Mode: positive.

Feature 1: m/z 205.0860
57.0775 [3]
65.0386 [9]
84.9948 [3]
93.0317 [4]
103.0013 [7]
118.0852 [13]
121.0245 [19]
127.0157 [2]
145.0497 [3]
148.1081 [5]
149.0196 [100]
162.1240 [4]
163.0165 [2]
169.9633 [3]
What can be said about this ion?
Tentative composition C12H13O3+. The call may need more than this one scan. Much of the strong signal is not assigned to this ion. Eluted at 0.2 min.

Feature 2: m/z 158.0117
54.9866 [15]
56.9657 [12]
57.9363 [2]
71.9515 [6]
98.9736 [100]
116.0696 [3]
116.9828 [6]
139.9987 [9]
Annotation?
Reads as inorganic or metal-containing ion. (p = 0.80). Eluted at 0.3 min.

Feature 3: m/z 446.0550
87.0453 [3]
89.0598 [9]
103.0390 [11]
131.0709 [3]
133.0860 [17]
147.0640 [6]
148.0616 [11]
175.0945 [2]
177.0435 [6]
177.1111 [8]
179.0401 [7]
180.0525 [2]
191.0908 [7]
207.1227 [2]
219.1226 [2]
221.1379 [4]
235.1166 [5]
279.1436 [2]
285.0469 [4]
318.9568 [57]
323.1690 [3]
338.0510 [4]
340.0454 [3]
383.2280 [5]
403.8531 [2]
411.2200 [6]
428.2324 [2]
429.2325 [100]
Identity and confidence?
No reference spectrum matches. No confident formula. Fragments with one fitting formula: 103.0390 C4H7O3+, 89.0598 C4H9O2+. Eluted at 0.4 min.

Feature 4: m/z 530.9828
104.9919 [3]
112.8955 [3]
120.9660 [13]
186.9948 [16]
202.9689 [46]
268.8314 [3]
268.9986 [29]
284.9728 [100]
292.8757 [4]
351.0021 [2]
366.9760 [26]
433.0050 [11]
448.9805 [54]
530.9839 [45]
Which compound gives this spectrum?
Reads as inorganic or metal-containing ion. (p = 0.80). Eluted at 0.4 min.

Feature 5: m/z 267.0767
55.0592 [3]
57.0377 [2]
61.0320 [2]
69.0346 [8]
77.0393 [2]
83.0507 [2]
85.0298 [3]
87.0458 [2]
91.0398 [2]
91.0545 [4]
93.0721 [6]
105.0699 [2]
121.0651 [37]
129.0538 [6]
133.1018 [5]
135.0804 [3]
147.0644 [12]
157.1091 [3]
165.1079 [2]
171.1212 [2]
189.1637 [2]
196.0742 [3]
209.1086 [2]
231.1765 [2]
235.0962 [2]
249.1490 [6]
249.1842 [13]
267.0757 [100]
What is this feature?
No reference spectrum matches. No confident formula. Fragments with one fitting formula: 121.0651 C8H9O+, 105.0699 C8H9+, 91.0545 C7H7+, 91.0398 C3H7O3+, 77.0393 C6H5+. Eluted at 0.5 min.

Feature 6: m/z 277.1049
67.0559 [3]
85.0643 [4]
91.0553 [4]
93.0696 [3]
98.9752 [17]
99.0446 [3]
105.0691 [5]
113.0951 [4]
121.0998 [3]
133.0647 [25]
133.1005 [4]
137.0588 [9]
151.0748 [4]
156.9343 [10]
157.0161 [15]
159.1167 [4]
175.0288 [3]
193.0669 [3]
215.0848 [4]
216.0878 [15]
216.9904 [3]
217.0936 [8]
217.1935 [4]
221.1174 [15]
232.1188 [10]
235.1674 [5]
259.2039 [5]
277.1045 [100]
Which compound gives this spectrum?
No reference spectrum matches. No confident formula. Fragments with one fitting formula: 133.1005 C10H13+, 99.0446 C5H7O2+, 93.0696 C7H9+, 91.0553 C7H7+. Often a marker: 91.0553 (benzyl or tropylium); isomers are possible. Eluted at 0.8 min.

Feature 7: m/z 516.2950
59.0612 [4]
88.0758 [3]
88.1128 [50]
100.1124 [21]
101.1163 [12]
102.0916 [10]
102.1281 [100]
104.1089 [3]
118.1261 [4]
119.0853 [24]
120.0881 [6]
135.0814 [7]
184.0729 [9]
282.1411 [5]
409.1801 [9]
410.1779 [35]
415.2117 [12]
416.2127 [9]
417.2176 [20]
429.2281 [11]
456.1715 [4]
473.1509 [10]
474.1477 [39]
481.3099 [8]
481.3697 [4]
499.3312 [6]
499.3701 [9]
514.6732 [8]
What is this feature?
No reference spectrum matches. No confident formula. Fragments with one fitting formula: 135.0814 C9H11O+, 119.0853 C9H11+, 102.1281 C6H16N+, 100.1124 C6H14N+, 88.1128 C5H14N+. Eluted at 0.8 min.

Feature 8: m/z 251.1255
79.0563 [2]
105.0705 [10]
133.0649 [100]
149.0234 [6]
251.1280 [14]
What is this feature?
Likely formula C14H18O4 ([M+H]+, ion C14H19O4+). Likely class: Benzene and substituted derivatives. (p = 0.81). Eluted at 0.9 min.
Peak assignments: 251.1280 C14H19O4+ (precursor) | 149.0234 C8H5O3+ | 133.0649 C9H9O+ | 105.0705 C8H9+

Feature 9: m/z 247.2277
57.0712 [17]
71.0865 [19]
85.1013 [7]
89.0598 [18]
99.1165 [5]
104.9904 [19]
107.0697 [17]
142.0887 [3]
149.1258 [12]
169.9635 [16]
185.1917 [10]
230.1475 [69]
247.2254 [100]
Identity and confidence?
Tentative composition C14H31O3+. This scan alone may not settle the call. Eluted at 1.2 min.

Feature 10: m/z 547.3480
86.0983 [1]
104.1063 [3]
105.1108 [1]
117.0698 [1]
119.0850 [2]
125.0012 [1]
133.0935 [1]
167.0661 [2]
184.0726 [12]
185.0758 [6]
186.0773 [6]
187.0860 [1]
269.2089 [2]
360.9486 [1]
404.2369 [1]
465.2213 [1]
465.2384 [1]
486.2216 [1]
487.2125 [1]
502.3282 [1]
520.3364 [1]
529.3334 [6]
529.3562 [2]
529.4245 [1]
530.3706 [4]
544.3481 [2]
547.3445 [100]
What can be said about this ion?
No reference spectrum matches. No confident formula. Neutral losses: CH3NO to 502.3282. Fragments with one fitting formula: 119.0850 C9H11+, 117.0698 C9H9+, 104.1063 C5H14NO+. Often a marker: 104.1063 (choline); isomers are possible. Eluted at 1.3 min.

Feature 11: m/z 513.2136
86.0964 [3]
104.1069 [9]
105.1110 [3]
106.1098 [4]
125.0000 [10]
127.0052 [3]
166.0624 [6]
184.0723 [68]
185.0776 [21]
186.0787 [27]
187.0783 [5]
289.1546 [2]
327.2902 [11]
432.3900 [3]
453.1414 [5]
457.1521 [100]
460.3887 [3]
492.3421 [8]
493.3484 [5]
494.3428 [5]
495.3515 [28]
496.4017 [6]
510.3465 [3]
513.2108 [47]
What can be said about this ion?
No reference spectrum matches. No confident formula. Neutral losses: C4H8 to 457.1521. Fragments with one fitting formula: 104.1069 C5H14NO+. Eluted at 2.0 min.

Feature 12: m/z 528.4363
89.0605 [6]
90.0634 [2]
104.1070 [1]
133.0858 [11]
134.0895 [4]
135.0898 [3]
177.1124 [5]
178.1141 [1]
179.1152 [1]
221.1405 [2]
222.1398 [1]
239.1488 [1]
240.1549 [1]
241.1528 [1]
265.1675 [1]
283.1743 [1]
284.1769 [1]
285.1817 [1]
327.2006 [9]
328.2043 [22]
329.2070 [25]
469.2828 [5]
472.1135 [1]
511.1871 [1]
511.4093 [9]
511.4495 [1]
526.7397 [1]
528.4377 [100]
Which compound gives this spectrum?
Tentative composition C27H60NO8+. What was isolated is the M+2 isotope of that ion. Eluted at 2.0 min.

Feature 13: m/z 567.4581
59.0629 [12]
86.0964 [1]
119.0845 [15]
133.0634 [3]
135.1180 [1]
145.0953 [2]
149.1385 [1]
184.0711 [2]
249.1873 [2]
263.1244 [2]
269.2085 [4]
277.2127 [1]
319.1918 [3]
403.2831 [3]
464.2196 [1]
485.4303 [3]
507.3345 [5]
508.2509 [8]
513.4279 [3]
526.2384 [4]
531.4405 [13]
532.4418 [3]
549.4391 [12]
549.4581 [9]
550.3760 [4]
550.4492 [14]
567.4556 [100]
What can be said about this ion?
Tentative composition C29H63N2O8+. This ion alone may not settle the call. Eluted at 2.1 min.

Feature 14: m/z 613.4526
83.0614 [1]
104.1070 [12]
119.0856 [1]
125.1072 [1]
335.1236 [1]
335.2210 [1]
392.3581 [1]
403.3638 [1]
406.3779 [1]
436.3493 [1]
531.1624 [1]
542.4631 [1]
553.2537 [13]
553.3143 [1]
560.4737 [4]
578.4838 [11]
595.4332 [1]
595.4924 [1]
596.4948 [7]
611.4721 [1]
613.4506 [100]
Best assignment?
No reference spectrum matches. No confident formula. Fragments with one fitting formula: 104.1070 C5H14NO+, 83.0614 C4H7N2+. Often a marker: 104.1070 (choline); isomers are possible. Eluted at 2.1 min.

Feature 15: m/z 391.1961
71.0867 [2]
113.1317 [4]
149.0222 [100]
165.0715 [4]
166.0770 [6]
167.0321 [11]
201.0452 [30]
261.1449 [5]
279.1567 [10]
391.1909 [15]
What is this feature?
The ion is C25H28ClN2+. Much of the strong signal is not assigned to this ion. Eluted at 2.9 min.

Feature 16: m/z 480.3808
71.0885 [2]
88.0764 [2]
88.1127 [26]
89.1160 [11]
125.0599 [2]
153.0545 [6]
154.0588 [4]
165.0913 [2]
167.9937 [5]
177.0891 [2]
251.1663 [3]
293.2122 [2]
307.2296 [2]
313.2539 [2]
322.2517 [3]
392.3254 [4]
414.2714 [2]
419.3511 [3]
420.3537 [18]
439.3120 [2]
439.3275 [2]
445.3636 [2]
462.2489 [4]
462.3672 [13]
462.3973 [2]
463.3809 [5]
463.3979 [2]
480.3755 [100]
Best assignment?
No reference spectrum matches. No confident formula. Fragments with one fitting formula: 88.1127 C5H14N+, 88.0764 C4H10NO+. Eluted at 4.2 min.

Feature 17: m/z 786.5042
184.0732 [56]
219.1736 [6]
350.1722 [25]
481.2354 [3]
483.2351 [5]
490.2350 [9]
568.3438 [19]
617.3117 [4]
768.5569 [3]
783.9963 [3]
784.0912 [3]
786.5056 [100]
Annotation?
Tentative composition C45H73NO8P+. (p = 0.61). Eluted at 4.6 min.
Peak assignments: 786.5056 C45H73NO8P+ (precursor) | 490.2350 C26H37NO6P+ | 481.2354 C25H38O7P+ | 350.1722 C15H29NO6P+ | 219.1736 C15H23O+ | 184.0732 C5H15NO4P+

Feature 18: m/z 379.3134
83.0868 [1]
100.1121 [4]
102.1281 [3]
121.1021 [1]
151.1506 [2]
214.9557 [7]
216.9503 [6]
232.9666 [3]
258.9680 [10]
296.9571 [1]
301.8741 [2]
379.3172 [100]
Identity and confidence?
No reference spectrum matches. No confident formula. Fragments with one fitting formula: 121.1021 C9H13+, 102.1281 C6H16N+, 100.1121 C6H14N+. Eluted at 4.9 min.

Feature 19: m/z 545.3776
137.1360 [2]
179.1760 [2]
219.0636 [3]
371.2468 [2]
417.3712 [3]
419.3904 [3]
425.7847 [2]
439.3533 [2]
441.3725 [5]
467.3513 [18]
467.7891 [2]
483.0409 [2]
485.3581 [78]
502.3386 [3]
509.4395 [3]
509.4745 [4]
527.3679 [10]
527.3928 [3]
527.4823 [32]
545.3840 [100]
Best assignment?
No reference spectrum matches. No confident formula. Neutral losses: H2O to 527.3679, C2H4O2 to 485.3581. Eluted at 4.9 min.

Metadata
Preparation in this study: Serum lipid extraction.
Run type: pooled QC
Method: LC-QTOF positive mode
Dataset: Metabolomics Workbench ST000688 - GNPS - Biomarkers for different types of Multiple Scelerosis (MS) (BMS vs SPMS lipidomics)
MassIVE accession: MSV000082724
